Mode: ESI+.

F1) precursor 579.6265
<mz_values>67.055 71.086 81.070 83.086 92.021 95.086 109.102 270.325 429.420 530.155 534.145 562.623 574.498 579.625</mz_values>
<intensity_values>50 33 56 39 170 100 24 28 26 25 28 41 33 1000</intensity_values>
Ion formula probably C39H80NO+. The selected precursor is its M+1 isotope peak. Observed at 14.0 min.

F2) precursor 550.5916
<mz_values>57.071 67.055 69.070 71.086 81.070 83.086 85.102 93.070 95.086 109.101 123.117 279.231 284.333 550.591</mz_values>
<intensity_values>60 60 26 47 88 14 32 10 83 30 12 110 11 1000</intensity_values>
Ion formula probably C37H76NO+. The call may need more than this one scan. Observed at 13.9 min.
Peaks:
- 550.591 precursor
- 284.333 C19H42N+
- 123.117 C9H15+
- 109.101 C8H13+
- 95.086 C7H11+
- 93.070 C7H9+
- 85.102 C6H13+
- 83.086 C6H11+
- 81.070 C6H9+
- 71.086 C5H11+
- 69.070 C5H9+
- 67.055 C5H7+
- 57.071 C4H9+

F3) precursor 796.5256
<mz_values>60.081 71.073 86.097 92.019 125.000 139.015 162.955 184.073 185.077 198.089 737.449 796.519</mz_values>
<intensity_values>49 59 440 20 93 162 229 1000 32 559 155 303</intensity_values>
Probably PC 34:2, C42H80NO8P, as [M+K]+. This ion alone may not settle the call. Observed at 14.0 min.
Peaks:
- 796.519 precursor
- 86.097 C5H12N+
- 60.081 C3H10N+

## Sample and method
Source: Homo sapiens
MS platform: Q-Exactive MS
Study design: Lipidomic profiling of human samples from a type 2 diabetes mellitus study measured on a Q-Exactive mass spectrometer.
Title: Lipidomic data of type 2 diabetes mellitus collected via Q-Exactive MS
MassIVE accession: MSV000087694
